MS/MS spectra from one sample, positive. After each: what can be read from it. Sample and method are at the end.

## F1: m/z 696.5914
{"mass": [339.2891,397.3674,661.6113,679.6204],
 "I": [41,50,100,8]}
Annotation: Ion formula probably C45H78NO4+. This scan alone may not settle the call. RT 559 s.

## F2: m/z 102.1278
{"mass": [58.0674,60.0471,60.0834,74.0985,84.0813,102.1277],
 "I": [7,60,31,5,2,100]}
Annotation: Ion formula probably C6H16N+. RT 586 s.

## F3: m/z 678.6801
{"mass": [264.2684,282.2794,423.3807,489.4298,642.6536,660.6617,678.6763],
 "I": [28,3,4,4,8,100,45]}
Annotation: Tentatively the lipid Cer 44:1;O2 (C44H87NO3, [M+H]+). RT 531 s.

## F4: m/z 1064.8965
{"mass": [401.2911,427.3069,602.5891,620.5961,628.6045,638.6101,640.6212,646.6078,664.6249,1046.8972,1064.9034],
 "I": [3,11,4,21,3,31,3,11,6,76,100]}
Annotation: C64H122NO10+; most likely C64H121NO10 as [M+H]+. No structure assigned. Class: Sphingolipids. This scan alone may not settle the call. RT 581 s.
Possible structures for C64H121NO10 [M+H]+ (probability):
0.24 CCCCCCC=CCCCCCCCCCC(=O)OC1C(OCC(NC(=O)C(O)CCCCCCCCCCCCCCCCCCCC)C(O)C=CCCCCCCCCCCCCC)OC(CO)C(O)C1O
0.76 something else

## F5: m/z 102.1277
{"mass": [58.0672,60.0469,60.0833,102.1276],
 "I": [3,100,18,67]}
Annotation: Ion formula probably C6H16N+. RT 511 s.

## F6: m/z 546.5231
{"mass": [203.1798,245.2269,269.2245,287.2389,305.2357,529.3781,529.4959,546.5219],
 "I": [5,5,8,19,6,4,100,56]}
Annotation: Mass differences fit NH3 to 529.4959. C36H68NO2+; most likely C36H64O2 as [M+NH4]+. No structure assigned. RT 557 s.
Possible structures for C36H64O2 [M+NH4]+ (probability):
0.52 hexadecyl (5Z,8Z,11Z,14Z)-icosa-5,8,11,14-tetraenoate, CCCCCC=CCC=CCC=CCC=CCCCC(=O)OCCCCCCCCCCCCCCCC
0.48 something else

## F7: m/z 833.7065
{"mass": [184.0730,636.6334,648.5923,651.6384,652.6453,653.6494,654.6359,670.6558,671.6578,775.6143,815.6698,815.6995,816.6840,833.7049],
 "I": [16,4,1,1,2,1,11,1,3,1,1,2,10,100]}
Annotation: Mass differences fit H2O to 815.6995, C6H10O5 to 671.6578. No formula scored well. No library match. RT 492 s.

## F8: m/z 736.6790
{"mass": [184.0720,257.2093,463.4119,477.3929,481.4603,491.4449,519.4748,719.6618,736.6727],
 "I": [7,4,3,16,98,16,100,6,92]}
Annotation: Ranked ion formulas (unconfirmed): C46H90NO5+ (score 0.82, explains 59%). The first would be C46H86O5 as [M+NH4]+. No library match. RT 594 s.

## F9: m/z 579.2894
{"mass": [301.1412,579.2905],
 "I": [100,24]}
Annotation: Composition C32H44NaO8+; not identified further. This scan alone may not settle the call. RT 580 s.

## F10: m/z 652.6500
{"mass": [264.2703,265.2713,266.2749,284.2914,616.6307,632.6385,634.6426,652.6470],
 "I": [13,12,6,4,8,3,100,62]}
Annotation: Composition C42H84NO3+; not identified further. What was isolated is the M+2 isotope of that ion. RT 506 s.

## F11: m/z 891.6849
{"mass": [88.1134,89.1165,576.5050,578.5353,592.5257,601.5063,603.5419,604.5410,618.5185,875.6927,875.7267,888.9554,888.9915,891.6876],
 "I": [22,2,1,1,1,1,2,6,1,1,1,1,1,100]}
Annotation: Ion formula probably C55H96KO6+. This ion alone may not settle the call. RT 605 s.

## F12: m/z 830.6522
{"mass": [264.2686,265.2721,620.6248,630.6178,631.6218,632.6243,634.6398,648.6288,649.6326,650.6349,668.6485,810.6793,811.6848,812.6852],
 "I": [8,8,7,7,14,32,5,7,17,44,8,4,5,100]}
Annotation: Ion formula probably C47H91NO8P+. What was isolated is the M+2 isotope of that ion. RT 496 s.

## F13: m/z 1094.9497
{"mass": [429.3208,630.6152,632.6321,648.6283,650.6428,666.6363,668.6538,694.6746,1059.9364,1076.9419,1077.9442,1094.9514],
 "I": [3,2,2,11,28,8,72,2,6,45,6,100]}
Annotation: Mass differences fit H2O to 1076.9419. [M+H]+ of C66H127NO10; a weak lead is CCCCCCCCCCCCCC=CC(O)C(COC1OC(CO)C(O)C(O)C1OC(=O)CCCCCCCCCCCCC)NC(=O)C(O)CCCCCCCCCCCCCCCCCCCCCCCCCC or something close to it. Class: Sphingolipids. This scan alone may not settle the call. RT 608 s.

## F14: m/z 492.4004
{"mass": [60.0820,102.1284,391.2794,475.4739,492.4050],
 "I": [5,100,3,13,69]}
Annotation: Ion formula probably C30H54NO4+. This scan alone may not settle the call. RT 589 s.

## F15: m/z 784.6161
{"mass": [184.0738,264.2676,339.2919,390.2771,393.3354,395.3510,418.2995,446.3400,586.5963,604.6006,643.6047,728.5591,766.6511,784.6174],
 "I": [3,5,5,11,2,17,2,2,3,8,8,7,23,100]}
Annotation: Composition C45H87NO7P+; not identified further. RT 496 s.

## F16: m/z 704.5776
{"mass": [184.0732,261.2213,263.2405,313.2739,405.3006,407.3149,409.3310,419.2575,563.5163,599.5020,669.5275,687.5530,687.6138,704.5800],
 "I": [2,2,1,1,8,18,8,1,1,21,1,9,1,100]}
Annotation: Mass differences fit NH3 to 687.5530. C43H78NO6+; most likely C43H74O6 as [M+NH4]+. No structure assigned. Class: Glycerolipids. RT 499 s.

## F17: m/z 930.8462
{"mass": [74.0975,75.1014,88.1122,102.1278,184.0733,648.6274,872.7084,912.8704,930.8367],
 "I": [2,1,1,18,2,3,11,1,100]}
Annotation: Low-mass fragments fit 102.1278 C6H16N+, 88.1122 C5H14N+. No formula scored well. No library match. RT 613 s.

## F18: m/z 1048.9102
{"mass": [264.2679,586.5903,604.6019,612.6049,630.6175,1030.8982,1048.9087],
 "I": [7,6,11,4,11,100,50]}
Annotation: Mass differences fit H2O to 1030.8982. Ion formula probably C64H122NO9+. Class: Sphingolipids. RT 593 s.

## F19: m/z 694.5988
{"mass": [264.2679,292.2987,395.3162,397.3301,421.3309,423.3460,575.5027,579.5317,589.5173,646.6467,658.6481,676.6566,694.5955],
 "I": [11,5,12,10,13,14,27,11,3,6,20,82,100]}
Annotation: Ion formula probably C42H80NO6+. This scan alone may not settle the call. RT 522 s.

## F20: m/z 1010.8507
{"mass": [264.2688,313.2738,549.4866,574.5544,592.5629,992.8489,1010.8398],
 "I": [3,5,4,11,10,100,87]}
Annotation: C60H116NO10+; most likely C60H115NO10 as [M+H]+. No structure assigned. This scan alone may not settle the call. RT 568 s.
Possible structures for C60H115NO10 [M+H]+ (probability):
0.20 CCCCCCCCCCCCCC=CC(O)C(COC1OC(CO)C(O)C(O)C1OC(=O)CCCCCCCCCCCCCCC)NC(=O)C(O)CCCCCCCCCCCCCCCCCC
0.80 something else

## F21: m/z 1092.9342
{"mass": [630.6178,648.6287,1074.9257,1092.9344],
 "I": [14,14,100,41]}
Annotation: Mass differences fit H2O to 1074.9257. C66H126NO10+; most likely C66H125NO10 as [M+H]+. No structure assigned. Class: Sphingolipids. RT 606 s.
Possible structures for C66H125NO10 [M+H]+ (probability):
0.15 CCCCCCC=CCCCCCCCCCC(=O)OC1C(OCC(NC(=O)C(O)CCCCCCCCCCCCCCCCCCCCCC)C(O)C=CCCCCCCCCCCCCC)OC(CO)C(O)C1O
0.85 something else

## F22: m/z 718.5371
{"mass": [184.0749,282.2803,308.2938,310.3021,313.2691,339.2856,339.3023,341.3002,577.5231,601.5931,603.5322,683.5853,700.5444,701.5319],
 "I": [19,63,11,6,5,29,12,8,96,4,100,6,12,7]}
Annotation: Composition C39H77NO8P+; not identified further. Class: Glycerophospholipids. This scan alone may not settle the call. RT 519 s.

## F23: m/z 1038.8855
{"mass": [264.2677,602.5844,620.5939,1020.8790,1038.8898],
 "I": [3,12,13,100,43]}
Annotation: Mass differences fit H2O to 1020.8790. C62H120NO10+; most likely C62H119NO10 as [M+H]+. No structure assigned. Class: Sphingolipids. RT 588 s.
Possible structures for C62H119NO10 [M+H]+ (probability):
0.30 CCCCCCCCCCCCCC=CC(O)C(COC1OC(CO)C(O)C(O)C1OC(=O)CCCCCCCCCCCCCCC)NC(=O)C(O)CCCCCCCCCCCCCCCCCCCC
0.06 CCCCCCCCCCCC=CC(O)C(COC1OC(CO)C(O)C(O)C1OC(=O)CCCCCCCCCCCCCCC)NC(=O)C(O)CCCCCCCCCCCCCCCCCCCCCC
0.64 something else

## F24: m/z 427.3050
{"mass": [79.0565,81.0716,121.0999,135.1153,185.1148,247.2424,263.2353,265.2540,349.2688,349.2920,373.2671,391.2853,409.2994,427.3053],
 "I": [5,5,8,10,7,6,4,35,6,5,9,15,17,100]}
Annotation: Mass differences fit 2 H2O to 391.2853, C6H10O5 to 265.2540, C6H12O6 to 247.2424. Ion formula probably C24H43O6+. This scan alone may not settle the call. RT 577 s.

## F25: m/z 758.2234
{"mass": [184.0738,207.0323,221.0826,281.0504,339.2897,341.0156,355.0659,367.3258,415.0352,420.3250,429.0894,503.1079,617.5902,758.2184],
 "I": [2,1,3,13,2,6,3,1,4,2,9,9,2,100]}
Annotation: Reads as siloxane background ion. RT 513 s.

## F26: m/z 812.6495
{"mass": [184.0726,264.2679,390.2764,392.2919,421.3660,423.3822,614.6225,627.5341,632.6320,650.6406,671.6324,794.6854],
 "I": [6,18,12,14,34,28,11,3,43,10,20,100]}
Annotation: Mass differences fit C2H8NO4P to 671.6324. Composition C47H91NO7P+; not identified further. Class: Glycerophospholipids. RT 529 s.

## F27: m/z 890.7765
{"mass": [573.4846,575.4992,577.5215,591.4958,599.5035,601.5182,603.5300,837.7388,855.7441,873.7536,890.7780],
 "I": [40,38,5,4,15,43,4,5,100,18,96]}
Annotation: Mass differences fit NH3 to 873.7536. Ion formula probably C55H104NO7+. RT 553 s.

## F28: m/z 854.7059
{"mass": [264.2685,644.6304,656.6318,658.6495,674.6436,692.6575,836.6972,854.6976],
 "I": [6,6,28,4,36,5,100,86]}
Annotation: Mass differences fit H2O to 836.6972, C6H12O6 to 674.6436. No formula scored well. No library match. RT 497 s.

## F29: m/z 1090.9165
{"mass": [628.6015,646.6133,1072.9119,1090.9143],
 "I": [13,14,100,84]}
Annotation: [M+H]+ of C66H123NO10; a weak lead is CCCCCCC=CCCCCCCCCCC(=O)OC1C(OCC(NC(=O)C(O)CCCCCCCCCCCCCCC=CCCCCCCCC)C(O)C=CCCCCCCCCCCC)OC(CO)C(O)C1O or something close to it. Class: Sphingolipids. RT 588 s.
Possible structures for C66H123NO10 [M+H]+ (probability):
0.30 CCCCCCC=CCCCCCCCCCC(=O)OC1C(OCC(NC(=O)C(O)CCCCCCCCCCCCC=CCCCCCCCC)C(O)C=CCCCCCCCCCCCCC)OC(CO)C(O)C1O
0.05 CCCCCCC=CCCCCCCCCCC(=O)OC1C(OCC(NC(=O)C(O)CCCCCCCCCCCCCCC=CCCCCCCCC)C(O)C=CCCCCCCCCCCC)OC(CO)C(O)C1O
0.65 something else

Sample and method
Species: Mus musculus
Treatment: high-fat diet, diet reversed to control
Material: sciatic nerve
Strain: C57BL/6
Time: 24 weeks of age
Project: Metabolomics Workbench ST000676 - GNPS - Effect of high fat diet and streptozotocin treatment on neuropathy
